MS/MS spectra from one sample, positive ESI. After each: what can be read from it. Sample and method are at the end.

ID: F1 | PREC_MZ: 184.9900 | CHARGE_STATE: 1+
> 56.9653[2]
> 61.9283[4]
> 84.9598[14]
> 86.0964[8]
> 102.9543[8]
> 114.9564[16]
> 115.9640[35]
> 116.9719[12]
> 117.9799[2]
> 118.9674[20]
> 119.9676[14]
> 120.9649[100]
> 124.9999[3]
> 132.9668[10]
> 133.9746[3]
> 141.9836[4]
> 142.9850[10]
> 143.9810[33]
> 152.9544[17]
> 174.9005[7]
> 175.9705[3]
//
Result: Likely inorganic or metal-containing ion. RT = 7.3 min

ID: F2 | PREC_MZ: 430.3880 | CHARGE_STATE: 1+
> 57.0704[2]
> 311.2943[100] (C20H39O2+)
> 312.2974[12]
> 325.2363[2]
> 390.1113[2]
> 430.3885[26] (precursor)
//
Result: Best ion formula, uncertain: C25H52NO4+. RT = 7.3 min.
Ranked candidates for C25H52NO4 [M]+: bis(2-hydroxyethyl)-methyl-(2-octadecanoyloxyethyl)azanium, CCCCCCCCCCCCCCCCCC(=O)OCC[N+](C)(CCO)CCO (45%) | none of these (55%)

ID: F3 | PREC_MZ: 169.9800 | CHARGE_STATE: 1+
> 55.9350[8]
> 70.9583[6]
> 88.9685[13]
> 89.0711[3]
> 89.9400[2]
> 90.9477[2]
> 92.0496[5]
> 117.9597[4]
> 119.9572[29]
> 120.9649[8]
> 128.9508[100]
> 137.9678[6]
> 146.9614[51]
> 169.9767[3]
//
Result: Likely inorganic or metal-containing ion. RT = 7.4 min

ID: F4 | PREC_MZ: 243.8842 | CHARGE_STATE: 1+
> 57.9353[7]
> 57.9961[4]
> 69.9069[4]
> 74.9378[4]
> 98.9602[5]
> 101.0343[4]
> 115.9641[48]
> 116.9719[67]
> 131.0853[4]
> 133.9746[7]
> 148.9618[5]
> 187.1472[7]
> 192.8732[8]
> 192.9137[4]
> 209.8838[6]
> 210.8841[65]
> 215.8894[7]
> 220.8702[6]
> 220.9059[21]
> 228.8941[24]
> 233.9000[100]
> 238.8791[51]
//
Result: Likely inorganic or metal-containing ion. RT = 7.4 min

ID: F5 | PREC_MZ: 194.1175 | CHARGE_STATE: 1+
> 58.0656[18] (C3H8N+)
> 71.9521[4]
> 89.0596[2]
> 107.0490[2] (C7H7O+ (C4H9NO lost))
> 111.9686[6]
> 112.9668[6]
> 112.9784[1]
> 130.9667[1]
> 135.0441[58] (C8H7O2+ (C3H9N lost))
> 136.0475[1]
> 148.9771[4]
> 194.1176[100] (precursor)
//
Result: Tentatively (4-carboxyphenyl)methyl-trimethylazanium, C[N+](C)(C)Cc1ccc(C(=O)O)cc1 (C11H16NO2, [M]+). RT = 7.4 min.
Ranked candidates for C11H16NO2 [M]+: (4-carboxyphenyl)methyl-trimethylazanium, C[N+](C)(C)Cc1ccc(C(=O)O)cc1 (52%) | none of these (48%)

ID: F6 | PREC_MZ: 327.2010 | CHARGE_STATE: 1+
> 53.9571[2]
> 77.9679[3]
> 89.0598[100] (C4H9O2+)
> 95.0159[4]
> 115.1165[4]
> 133.0861[42] (C6H13O3+)
> 139.1354[4]
> 177.1126[15] (C8H17O4+)
> 186.2214[3]
> 263.8903[4]
//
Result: Tentatively heptaethylene glycol, OCCOCCOCCOCCOCCOCCOCCO (C14H30O8, [M+H]+). RT = 7.4 min.
Ranked candidates for C14H30O8 [M+H]+: heptaethylene glycol, OCCOCCOCCOCCOCCOCCOCCO (60%) | none of these (40%)

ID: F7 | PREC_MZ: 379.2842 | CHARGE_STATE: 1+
> 67.0546[23] (C5H7+)
> 81.0701[26] (C6H9+)
> 91.0542[21] (C7H7+)
> 95.0857[29] (C7H11+)
> 105.0697[24] (C8H9+)
> 107.0856[18] (C8H11+)
> 119.0857[37] (C9H11+)
> 121.1012[36] (C9H13+)
> 133.1013[42] (C10H13+)
> 135.1171[20] (C10H15+)
> 147.1174[22] (C11H15+)
> 161.1326[19] (C12H17+)
> 171.1171[25] (C13H15+)
> 175.1481[32] (C13H19+)
> 185.1321[29] (C14H17+)
> 189.1633[25] (C14H21+)
> 203.1797[53] (C15H23+)
> 245.2260[31] (C18H29+)
> 259.2423[20] (C19H31+)
> 269.2261[68] (C20H29+)
> 287.2366[100] (C20H31O+ (C3H8O3 lost))
> 379.2846[63] (precursor)
//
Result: Ion C23H39O4+, likely [M+H]+ of C23H38O4; structure open. RT = 7.4 min

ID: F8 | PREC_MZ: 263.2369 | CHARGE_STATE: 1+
> 67.0546[66] (C5H7+)
> 69.0703[21] (C5H9+)
> 81.0701[75] (C6H9+)
> 83.0858[21] (C6H11+)
> 93.0700[18] (C7H9+)
> 95.0856[79] (C7H11+)
> 99.0808[11] (C6H11O+)
> 107.0854[22] (C8H11+)
> 109.1014[60] (C8H13+)
> 119.0855[13] (C9H11+)
> 121.1019[21] (C9H13+)
> 123.1168[30] (C9H15+)
> 133.1011[15] (C10H13+)
> 135.1169[15] (C10H15+)
> 137.1328[14] (C10H17+)
> 147.1170[18] (C11H15+)
> 151.1484[12] (C11H19+)
> 163.1481[18] (C12H19+)
> 165.1640[13] (C12H21+ (C6H10O lost))
> 175.1485[12] (C13H19+ (C5H12O lost))
> 245.2261[38] (C18H29+ (H2O lost))
> 263.2367[100] (precursor)
//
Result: Ion formula C18H31O+; adduct and structure open. RT = 7.4 min

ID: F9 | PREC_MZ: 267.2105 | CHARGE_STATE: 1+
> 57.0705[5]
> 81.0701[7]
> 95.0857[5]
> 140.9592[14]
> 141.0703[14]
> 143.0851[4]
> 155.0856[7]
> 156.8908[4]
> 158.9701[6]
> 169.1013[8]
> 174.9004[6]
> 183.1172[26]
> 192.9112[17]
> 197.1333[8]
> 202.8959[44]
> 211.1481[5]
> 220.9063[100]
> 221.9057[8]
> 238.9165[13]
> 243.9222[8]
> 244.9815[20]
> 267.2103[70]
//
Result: Ion formula C20H27+; adduct and structure open. A better scan would help confirm this. Some main peaks are unassigned, so the spectrum may be mixed. RT = 7.4 min

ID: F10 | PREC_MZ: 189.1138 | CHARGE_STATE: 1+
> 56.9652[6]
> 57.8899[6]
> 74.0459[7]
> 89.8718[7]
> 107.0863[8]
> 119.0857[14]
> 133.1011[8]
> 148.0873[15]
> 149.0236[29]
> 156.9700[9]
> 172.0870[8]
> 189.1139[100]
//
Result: Best ion formula, uncertain: C10H13N4+. RT = 7.4 min

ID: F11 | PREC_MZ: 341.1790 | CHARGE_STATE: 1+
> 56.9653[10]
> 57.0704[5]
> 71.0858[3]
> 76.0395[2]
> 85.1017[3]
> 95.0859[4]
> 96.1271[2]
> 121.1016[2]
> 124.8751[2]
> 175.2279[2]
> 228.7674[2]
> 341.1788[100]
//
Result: Fragments with one fitting formula: 121.1016 C9H13+, 95.0859 C7H11+, 85.1017 C6H13+, 76.0395 C2H6NO2+, 71.0858 C5H11+, 57.0704 C4H9+. No formula scored well. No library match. RT = 7.4 min

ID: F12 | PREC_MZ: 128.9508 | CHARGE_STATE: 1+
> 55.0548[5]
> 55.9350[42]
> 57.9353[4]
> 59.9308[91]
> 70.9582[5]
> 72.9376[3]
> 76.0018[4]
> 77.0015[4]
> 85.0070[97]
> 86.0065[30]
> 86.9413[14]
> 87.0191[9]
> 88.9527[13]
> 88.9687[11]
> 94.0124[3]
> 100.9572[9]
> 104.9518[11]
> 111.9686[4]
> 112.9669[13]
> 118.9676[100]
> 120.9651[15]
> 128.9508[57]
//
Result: Likely inorganic or metal-containing ion. RT = 7.5 min

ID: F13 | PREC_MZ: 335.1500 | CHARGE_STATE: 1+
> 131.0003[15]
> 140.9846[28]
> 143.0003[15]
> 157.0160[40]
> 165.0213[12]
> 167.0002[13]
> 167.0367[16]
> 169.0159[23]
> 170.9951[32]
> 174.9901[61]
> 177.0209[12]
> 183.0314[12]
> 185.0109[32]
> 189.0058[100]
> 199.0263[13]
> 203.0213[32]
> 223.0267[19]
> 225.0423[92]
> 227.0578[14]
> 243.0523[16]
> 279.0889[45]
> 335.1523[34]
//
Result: Probably not a sample metabolite as such: nickel adduct ion, NiC16H27N3O+. RT = 7.5 min

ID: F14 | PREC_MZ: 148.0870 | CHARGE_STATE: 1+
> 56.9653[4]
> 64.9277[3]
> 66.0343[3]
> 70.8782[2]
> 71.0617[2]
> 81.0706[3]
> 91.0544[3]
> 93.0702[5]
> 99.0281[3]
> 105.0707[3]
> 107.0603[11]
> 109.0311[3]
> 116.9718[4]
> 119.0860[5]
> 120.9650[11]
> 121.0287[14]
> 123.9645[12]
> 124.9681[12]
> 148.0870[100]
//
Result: Best ion formula, uncertain: C8H10N3+. RT = 7.5 min

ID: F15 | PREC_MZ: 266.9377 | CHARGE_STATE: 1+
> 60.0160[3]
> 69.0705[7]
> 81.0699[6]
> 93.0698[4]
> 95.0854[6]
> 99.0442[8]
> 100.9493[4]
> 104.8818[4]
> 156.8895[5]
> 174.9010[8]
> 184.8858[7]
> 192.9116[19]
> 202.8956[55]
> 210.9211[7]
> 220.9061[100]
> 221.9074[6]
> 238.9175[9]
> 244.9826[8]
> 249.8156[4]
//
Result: Likely inorganic or metal-containing ion. RT = 7.5 min

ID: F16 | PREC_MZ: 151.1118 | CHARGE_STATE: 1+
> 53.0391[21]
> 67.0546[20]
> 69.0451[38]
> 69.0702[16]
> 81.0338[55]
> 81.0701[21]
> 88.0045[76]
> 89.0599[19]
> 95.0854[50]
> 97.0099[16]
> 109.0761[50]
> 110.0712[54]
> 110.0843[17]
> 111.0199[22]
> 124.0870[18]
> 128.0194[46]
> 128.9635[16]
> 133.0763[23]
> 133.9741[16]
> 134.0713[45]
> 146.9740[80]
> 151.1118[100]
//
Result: Best ion formula, uncertain: C10H15O+. RT = 7.5 min

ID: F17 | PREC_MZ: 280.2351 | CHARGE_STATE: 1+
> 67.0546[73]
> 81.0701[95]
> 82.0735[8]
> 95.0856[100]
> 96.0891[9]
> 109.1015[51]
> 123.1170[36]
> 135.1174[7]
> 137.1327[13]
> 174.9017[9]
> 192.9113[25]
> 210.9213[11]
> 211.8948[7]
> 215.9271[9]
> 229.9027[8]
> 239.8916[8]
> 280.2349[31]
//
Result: Ion formula C18H31O2+; adduct and structure open. The selected precursor is its M+1 isotope peak. RT = 7.6 min

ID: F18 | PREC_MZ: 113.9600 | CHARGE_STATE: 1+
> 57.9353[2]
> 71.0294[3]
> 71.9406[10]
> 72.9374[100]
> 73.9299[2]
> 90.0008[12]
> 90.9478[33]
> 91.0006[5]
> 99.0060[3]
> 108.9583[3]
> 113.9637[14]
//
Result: Likely inorganic or metal-containing ion. RT = 7.6 min

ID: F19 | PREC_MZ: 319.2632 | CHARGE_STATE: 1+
> 67.0546[34] (C5H7+)
> 69.0703[13] (C5H9+)
> 79.0545[24] (C6H7+)
> 81.0702[45] (C6H9+)
> 91.0544[12] (C7H7+)
> 93.0699[61] (C7H9+)
> 95.0854[56] (C7H11+)
> 105.0700[26] (C8H9+)
> 107.0856[74] (C8H11+)
> 109.1013[30] (C8H13+)
> 119.0857[21] (C9H11+)
> 121.1010[86] (C9H13+)
> 133.1014[24] (C10H13+)
> 135.1171[42] (C10H15+)
> 147.1170[13] (C11H15+)
> 149.1329[21] (C11H17+)
> 163.1478[30] (C12H19+)
> 177.1637[24] (C13H21+)
> 189.1641[10] (C14H21+)
> 199.1487[9]
> 287.2380[12] (C20H31O+ (CH4O lost))
> 319.2629[100] (precursor)
//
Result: Tentatively the lipid FA 20:3;O methyl ester (C21H36O3, [M+H-H2O]+). RT = 7.6 min

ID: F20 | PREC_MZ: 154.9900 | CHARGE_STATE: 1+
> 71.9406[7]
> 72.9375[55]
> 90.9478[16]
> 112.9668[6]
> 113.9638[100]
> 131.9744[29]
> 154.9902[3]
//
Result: Likely inorganic or metal-containing ion. RT = 7.6 min

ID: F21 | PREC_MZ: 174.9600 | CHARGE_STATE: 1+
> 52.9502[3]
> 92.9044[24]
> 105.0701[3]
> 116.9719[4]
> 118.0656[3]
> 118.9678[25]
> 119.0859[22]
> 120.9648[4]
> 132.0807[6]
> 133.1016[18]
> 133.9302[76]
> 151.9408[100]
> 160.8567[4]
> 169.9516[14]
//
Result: Likely inorganic or metal-containing ion. RT = 7.6 min

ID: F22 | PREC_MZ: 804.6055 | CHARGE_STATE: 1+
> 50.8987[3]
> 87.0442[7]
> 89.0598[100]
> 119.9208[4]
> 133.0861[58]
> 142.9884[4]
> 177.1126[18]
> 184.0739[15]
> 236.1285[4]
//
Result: Fragments with one fitting formula: 133.0861 C6H13O3+, 89.0598 C4H9O2+, 87.0442 C4H7O2+. Commonly read as 133.0861 (polyethylene glycol unit), 89.0598 (polyethylene glycol unit), though other structures fit. No formula scored well. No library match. RT = 7.6 min

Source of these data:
Organism: Mus musculus
Instrument: Q Exactive
Preparation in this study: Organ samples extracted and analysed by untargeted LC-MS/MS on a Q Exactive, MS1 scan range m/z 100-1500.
Sample: sex: female
Title: ABX 3D Mouse Plates 22-28
MassIVE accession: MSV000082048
